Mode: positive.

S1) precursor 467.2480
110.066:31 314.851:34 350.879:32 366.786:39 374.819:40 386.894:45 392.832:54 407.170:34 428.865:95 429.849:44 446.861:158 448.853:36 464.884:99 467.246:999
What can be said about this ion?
Ion formula probably C19H40NaO11+. Another ion of the same compound would help confirm this. RT 2.5 min.

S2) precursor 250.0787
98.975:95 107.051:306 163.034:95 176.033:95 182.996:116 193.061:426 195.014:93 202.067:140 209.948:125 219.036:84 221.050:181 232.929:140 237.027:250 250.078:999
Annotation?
Precursor loses CH5N to 219.036. RT 2.6 min.

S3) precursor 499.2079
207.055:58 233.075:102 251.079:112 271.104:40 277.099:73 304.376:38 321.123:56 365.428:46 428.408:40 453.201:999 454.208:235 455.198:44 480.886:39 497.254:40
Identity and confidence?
Candidate ion formulas, none certain: C26H31N2O8+ 0.59. Top candidate: [M+H]+ of C26H30N2O8. Under C26H31N2O8+: fragment formulas: 453.201 C25H29N2O6+, 321.123 C19H17N2O3+, 277.099 C17H13N2O2+, 233.075 C8H13N2O6+, 207.055 C13H7N2O+. Precursor loses CH2O2 to 453.201. RT 2.6 min.

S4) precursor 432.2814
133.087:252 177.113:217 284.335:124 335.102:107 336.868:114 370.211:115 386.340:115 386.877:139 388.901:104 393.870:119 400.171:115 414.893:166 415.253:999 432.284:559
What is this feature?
[M+NH4]+ of C18H38O10, probably Nonaethylene glycol, OCCOCCOCCOCCOCCOCCOCCOCCOCCO. This scan alone may not settle the call. Confidence 0.81. RT 2.6 min.
Fragment ions: 432.284: C18H42NO10+ precursor | 415.253: C18H39O10+ (NH3 lost) | 370.211: C15H32NO9+ (C3H10O lost) | 177.113: C8H17O4+ (*CCOCCOCCOCCO) | 133.087: C6H13O3+ (*CCOCCOCCO)
Ranked candidates for C18H38O10 [M+NH4]+: 81% Nonaethylene glycol, OCCOCCOCCOCCOCCOCCOCCOCCOCCO | 19% other

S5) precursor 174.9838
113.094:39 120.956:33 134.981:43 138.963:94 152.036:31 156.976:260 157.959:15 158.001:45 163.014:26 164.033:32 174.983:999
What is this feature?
Reads as inorganic or metal-containing ion. Confidence 0.80. RT 2.6 min.

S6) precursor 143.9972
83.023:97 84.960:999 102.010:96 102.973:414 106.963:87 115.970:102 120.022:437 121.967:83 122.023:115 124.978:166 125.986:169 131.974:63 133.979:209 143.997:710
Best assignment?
Reads as inorganic or metal-containing ion. This scan alone may not settle the call. Confidence 0.77. RT 2.6 min.

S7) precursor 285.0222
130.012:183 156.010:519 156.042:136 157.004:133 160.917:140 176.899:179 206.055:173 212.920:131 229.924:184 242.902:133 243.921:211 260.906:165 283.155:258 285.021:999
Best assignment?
[M+H]+ of C10H9ClN4O2S: Sulfachloropyridazine, Nc1ccc(S(=O)(=O)Nc2ccc(Cl)nn2)cc1, or an isomer much like it. RT 2.8 min.

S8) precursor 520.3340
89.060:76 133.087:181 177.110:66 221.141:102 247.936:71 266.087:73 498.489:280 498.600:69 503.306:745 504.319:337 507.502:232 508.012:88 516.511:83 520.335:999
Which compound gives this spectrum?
[M+NH4]+ of C22H46O12; best candidate, uncertain: undecaethylene glycol, OCCOCCOCCOCCOCCOCCOCCOCCOCCOCCOCCO. This scan alone may not settle the call. Confidence 0.56. RT 2.8 min.
Fragment ions: 520.335: C22H50NO12+ precursor | 503.306: C22H47O12+ (NH3 lost) | 266.087: C9H16NO8+ | 133.087: C6H13O3+ | 89.060: C4H9O2+
Ranked candidates for C22H46O12 [M+NH4]+: 56% undecaethylene glycol, OCCOCCOCCOCCOCCOCCOCCOCCOCCOCCOCCO | 44% other

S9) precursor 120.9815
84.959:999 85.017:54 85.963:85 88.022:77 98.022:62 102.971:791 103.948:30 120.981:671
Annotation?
Reads as inorganic or metal-containing ion. This scan alone may not settle the call. Confidence 0.75. RT 2.8 min.

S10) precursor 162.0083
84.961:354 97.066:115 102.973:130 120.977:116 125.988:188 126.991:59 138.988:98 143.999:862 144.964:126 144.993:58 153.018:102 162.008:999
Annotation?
Reads as inorganic or metal-containing ion. Confidence 0.80. RT 2.8 min.

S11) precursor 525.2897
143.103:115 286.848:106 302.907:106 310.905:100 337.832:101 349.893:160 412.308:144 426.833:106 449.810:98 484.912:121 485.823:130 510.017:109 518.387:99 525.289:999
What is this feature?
Ion formula probably C22H46NaO12+. Another ion of the same compound would help confirm this. Some main peaks are unassigned, so the spectrum may be mixed. RT 2.8 min.

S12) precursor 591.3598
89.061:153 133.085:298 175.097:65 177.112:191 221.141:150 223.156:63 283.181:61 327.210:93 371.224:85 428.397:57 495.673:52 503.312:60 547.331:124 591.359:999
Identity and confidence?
[M+H]+ of C26H54O14, probably HO-PEG13-OH, OCCOCCOCCOCCOCCOCCOCCOCCOCCOCCOCCOCCOCCO. Class: Organooxygen compounds. Confidence 0.85. RT 3.0 min.
Fragment ions: 591.359: C26H55O14+ precursor | 547.331: C24H51O13+ (C2H4O lost) | 503.312: C22H47O12+ (*OCCOCCOCCOCCOCCOCCOCCOCCOCCOCCOCCO) | 371.224: C16H35O9+ (*OCCOCCOCCOCCOCCOCCOCCOCCO) | 223.156: C10H23O5+ (*CCOCCOCCOCCOCCO) | 221.141: C10H21O5+ (*CCOCCOCCOCCOCCO) | 177.112: C8H17O4+ (*CCOCCOCCOCCO) | 175.097: C8H15O4+ | 133.085: C6H13O3+ (*CCOCCOCCO) | 89.061: C4H9O2+ (*CCOCCO)
Ranked candidates for C26H54O14 [M+H]+: 85% HO-PEG13-OH, OCCOCCOCCOCCOCCOCCOCCOCCOCCOCCOCCOCCOCCO | 15% other

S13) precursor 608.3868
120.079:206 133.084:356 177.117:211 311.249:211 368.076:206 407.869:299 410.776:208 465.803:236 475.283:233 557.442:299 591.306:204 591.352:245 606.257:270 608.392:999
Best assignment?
Ion formula probably C26H58NO14+. This scan alone may not settle the call. Some main peaks are unassigned, so the spectrum may be mixed. RT 3.0 min.

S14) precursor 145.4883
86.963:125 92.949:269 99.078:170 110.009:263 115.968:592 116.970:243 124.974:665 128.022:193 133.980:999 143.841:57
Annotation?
Reads as inorganic or metal-containing ion. This scan alone may not settle the call. Confidence 0.69. RT 3.0 min.

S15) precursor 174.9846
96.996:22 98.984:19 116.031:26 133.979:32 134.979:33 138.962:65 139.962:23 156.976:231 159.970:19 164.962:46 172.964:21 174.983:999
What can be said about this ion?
Reads as inorganic or metal-containing ion. This scan alone may not settle the call. Confidence 0.73. RT 3.0 min.

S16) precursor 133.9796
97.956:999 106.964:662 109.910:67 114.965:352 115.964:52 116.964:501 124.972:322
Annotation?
Reads as inorganic or metal-containing ion. Confidence 0.80. RT 3.0 min.

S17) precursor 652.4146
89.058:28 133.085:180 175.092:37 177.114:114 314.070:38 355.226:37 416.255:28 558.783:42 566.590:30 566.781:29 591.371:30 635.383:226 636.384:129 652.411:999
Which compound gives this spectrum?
Ion formula probably C28H62NO15+. Class: Organooxygen compounds. Confidence 0.80. RT 3.0 min.
Fragment ions: 652.411: C28H62NO15+ precursor | 636.384: C27H58NO15+ (CH4 lost) | 635.383: C28H59O15+ (NH3 lost) | 355.226: C23H31O3+ | 177.114: C8H17O4+ | 133.085: C6H13O3+ | 89.058: C4H9O2+

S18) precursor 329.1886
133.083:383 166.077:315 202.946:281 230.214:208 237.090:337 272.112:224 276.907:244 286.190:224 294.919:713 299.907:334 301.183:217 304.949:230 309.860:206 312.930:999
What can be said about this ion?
Ion formula probably C19H25N2O3+. This scan alone may not settle the call. Some main peaks are unassigned, so the spectrum may be mixed. RT 3.0 min.

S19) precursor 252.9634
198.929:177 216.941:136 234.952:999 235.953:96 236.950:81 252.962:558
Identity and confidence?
Reads as inorganic or metal-containing ion. Confidence 0.80. RT 3.1 min.

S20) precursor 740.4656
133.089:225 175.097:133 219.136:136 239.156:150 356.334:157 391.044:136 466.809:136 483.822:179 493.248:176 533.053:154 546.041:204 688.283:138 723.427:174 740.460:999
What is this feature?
Ion formula probably C32H70NO17+. This scan alone may not settle the call. RT 3.2 min.

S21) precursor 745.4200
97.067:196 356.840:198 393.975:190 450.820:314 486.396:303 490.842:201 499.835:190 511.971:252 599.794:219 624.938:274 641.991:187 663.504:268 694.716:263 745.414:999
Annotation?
Ion formula probably C32H66NaO17+. Another ion of the same compound would help confirm this. Some main peaks are unassigned, so the spectrum may be mixed. RT 3.2 min.

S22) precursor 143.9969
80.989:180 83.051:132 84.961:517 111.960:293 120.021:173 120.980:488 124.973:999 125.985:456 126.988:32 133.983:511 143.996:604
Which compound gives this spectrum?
Reads as inorganic or metal-containing ion. Confidence 0.80. RT 3.2 min.

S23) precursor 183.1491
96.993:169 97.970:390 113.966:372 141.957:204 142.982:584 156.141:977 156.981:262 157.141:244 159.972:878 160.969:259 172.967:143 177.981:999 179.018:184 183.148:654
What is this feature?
Composition C10H19N2O+; not identified further. This scan alone may not settle the call. Some main peaks are unassigned, so the spectrum may be mixed. RT 3.3 min.

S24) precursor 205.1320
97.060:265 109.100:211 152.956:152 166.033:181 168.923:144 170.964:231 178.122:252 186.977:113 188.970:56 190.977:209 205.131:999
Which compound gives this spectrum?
Composition C10H18N2NaO+; not identified further. This scan alone may not settle the call. RT 3.3 min.

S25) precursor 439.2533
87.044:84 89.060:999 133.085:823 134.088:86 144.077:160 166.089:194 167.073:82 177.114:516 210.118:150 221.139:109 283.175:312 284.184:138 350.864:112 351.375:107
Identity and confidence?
Unassigned. RT 3.3 min.

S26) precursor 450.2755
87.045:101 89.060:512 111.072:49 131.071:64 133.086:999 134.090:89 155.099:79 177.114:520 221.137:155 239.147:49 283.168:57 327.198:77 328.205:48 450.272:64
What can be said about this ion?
Not annotated. RT 3.4 min.

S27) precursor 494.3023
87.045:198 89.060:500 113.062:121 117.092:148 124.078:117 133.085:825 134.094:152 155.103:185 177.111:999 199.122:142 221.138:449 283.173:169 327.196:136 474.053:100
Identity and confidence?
No annotation. RT 3.5 min.

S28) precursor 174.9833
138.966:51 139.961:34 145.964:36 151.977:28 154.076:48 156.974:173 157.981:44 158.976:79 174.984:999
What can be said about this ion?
Reads as inorganic or metal-containing ion. This scan alone may not settle the call. Confidence 0.75. RT 3.5 min.

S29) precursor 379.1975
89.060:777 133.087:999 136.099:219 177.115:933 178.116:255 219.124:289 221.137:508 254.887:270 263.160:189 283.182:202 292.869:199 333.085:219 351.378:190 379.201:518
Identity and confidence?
Unassigned. RT 3.6 min.

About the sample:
Organism or sample type: Homo sapiens
Instrument: maXis
Extract: ethanol-water 1:1
Material: facial skin swab
Clinical group: healthy
Method: C18 reverse phase, ESI positive, maXis
Title: Shiseido skin samples
